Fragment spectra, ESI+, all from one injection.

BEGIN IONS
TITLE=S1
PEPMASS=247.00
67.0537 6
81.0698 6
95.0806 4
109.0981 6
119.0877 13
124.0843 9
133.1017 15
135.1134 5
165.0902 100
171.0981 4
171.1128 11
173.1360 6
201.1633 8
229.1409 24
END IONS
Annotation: Likely inorganic or metal-containing ion. A better scan would help confirm this. Confidence 0.78. Observed at 13.6 min.

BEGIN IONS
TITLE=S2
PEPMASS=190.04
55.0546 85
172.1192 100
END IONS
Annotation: Likely inorganic or metal-containing ion. A better scan would help confirm this. Confidence 0.78. Observed at 13.2 min.

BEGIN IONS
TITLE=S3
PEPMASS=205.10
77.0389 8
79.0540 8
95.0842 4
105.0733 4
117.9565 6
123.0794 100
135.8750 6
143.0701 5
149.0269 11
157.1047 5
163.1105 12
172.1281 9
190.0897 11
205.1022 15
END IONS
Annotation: Low-mass fragments fit 79.0540 C6H7+, 77.0389 C6H5+. No formula scored well. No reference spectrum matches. Observed at 13.5 min.

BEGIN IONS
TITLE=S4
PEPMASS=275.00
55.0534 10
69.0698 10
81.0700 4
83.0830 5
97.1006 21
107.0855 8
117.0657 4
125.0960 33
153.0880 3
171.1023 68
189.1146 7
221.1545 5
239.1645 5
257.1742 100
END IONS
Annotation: Low-mass fragments fit 69.0698 C5H9+. No formula scored well. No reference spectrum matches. Observed at 13.2 min.

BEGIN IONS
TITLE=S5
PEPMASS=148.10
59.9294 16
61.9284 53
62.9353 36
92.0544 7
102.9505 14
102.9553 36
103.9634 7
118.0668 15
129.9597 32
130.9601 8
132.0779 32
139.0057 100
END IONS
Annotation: Likely inorganic or metal-containing ion. A better scan would help confirm this. Confidence 0.78. Observed at 13.3 min.

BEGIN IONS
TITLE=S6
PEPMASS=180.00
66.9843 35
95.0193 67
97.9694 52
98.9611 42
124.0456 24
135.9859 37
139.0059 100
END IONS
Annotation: Probably not a sample metabolite as such: calcium adduct ion, CaC6H8N2S+. Confidence 0.56. Observed at 13.3 min.

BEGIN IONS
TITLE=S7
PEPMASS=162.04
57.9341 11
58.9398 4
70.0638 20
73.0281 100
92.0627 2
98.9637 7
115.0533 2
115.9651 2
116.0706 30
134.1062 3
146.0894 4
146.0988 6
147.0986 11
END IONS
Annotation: Low-mass fragments fit 73.0281 C3H5O2+. No formula scored well. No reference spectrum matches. Observed at 13.6 min.

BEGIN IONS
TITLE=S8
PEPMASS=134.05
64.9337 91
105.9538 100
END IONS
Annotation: Likely inorganic or metal-containing ion. A better scan would help confirm this. Confidence 0.78. Observed at 13.2 min.

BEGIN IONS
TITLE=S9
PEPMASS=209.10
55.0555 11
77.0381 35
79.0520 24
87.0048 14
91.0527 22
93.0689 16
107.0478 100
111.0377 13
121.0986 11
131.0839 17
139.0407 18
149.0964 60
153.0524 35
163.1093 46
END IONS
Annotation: Likely inorganic or metal-containing ion. A better scan would help confirm this. Confidence 0.78. Observed at 13.2 min.

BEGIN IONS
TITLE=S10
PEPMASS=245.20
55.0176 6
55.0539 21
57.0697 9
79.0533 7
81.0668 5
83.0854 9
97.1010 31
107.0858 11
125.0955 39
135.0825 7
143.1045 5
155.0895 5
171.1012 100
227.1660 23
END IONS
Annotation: Likely inorganic or metal-containing ion. A better scan would help confirm this. Confidence 0.78. Observed at 13.0 min.

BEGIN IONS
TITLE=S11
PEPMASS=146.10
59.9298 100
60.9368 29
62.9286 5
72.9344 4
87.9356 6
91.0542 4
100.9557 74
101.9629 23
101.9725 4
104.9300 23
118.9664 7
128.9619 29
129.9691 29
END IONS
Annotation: Likely inorganic or metal-containing ion. Confidence 0.80. Observed at 13.2 min.

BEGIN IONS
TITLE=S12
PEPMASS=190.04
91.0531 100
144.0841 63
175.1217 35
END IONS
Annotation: Likely inorganic or metal-containing ion. A better scan would help confirm this. Confidence 0.78. Observed at 13.4 min.

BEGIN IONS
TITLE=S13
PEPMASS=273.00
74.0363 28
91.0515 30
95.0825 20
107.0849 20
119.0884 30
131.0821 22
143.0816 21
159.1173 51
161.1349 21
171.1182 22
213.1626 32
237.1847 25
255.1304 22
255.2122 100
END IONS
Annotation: Likely inorganic or metal-containing ion. A better scan would help confirm this. Confidence 0.78. Observed at 13.1 min.

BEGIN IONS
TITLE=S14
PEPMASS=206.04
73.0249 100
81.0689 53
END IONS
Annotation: Likely siloxane background ion. A better scan would help confirm this. Confidence 0.93. Observed at 13.2 min.

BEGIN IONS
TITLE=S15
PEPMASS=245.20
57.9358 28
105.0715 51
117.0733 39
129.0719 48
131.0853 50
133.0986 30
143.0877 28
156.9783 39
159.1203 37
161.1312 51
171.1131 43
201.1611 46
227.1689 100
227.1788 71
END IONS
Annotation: Likely inorganic or metal-containing ion. A better scan would help confirm this. Confidence 0.78. Observed at 13.3 min.

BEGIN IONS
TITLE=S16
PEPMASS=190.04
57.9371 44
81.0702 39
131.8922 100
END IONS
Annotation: Likely inorganic or metal-containing ion. A better scan would help confirm this. Confidence 0.78. Observed at 13.2 min.

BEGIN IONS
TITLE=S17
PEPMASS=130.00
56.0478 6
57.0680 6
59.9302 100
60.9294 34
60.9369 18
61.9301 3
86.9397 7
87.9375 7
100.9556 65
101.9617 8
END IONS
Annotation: Likely inorganic or metal-containing ion. Confidence 0.80. Observed at 13.2 min.

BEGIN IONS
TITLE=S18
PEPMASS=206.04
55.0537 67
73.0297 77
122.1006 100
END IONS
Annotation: Likely siloxane background ion. A better scan would help confirm this. Confidence 0.93. Observed at 13.0 min.

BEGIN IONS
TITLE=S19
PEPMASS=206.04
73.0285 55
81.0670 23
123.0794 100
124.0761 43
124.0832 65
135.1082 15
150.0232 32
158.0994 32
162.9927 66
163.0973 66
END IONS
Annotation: No formula scored well. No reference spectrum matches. Observed at 13.7 min.

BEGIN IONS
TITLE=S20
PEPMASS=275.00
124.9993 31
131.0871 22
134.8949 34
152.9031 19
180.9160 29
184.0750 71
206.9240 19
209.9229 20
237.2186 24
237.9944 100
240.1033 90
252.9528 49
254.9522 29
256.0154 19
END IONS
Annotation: No formula scored well. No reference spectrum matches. Observed at 13.6 min.

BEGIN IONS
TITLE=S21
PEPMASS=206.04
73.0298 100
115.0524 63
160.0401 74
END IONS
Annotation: Likely siloxane background ion. A better scan would help confirm this. Confidence 0.93. Observed at 13.0 min.

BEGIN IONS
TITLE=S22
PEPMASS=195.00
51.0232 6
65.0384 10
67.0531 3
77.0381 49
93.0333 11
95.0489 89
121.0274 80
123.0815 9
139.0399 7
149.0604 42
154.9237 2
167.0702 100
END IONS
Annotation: No formula scored well. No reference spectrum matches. Observed at 13.1 min.

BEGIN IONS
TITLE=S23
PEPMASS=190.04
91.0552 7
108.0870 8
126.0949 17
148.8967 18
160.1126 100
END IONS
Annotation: Likely inorganic or metal-containing ion. A better scan would help confirm this. Confidence 0.78. Observed at 13.3 min.

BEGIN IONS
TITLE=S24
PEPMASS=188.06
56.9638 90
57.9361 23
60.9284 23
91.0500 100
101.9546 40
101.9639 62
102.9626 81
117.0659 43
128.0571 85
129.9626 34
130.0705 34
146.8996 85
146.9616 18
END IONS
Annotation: Likely inorganic or metal-containing ion. A better scan would help confirm this. Confidence 0.78. Observed at 13.6 min.

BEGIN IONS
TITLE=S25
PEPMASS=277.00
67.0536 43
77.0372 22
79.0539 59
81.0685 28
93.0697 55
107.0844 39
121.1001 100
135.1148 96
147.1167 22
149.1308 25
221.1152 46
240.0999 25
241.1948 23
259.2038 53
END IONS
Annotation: Low-mass fragments fit 93.0697 C7H9+, 79.0539 C6H7+. No formula scored well. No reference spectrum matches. Observed at 13.7 min.

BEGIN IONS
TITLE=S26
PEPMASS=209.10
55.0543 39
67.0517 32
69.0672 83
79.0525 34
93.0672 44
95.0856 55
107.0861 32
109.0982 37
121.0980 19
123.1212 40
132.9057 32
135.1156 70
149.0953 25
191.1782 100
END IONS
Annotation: Likely inorganic or metal-containing ion. A better scan would help confirm this. Confidence 0.78. Observed at 13.5 min.

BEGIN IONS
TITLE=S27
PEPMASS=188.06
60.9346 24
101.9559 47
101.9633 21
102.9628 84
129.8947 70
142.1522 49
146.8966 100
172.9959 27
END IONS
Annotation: Likely inorganic or metal-containing ion. Confidence 0.80. Observed at 13.0 min.

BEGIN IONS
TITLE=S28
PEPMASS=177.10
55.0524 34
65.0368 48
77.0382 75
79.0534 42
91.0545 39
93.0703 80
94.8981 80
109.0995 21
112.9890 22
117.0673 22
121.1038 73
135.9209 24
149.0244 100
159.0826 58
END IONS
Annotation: Low-mass fragments fit 93.0703 C7H9+, 77.0382 C6H5+. No formula scored well. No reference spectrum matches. Observed at 13.3 min.

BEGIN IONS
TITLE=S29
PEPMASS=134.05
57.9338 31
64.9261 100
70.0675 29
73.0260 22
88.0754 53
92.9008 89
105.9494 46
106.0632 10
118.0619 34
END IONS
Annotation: Likely inorganic or metal-containing ion. Confidence 0.80. Observed at 13.5 min.

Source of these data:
Source: Mus musculus
Mass spectrometer: ABI Sciex 5600 TripleTOF
This injection: treatment: none (chow diet); genotype: Ahr heterozygous (Ahr+/-); material: serum; chromatography: Reversed phase; ACQUITY UPLC BEH C18 (100 x 2.1mm,1.7um)
Title: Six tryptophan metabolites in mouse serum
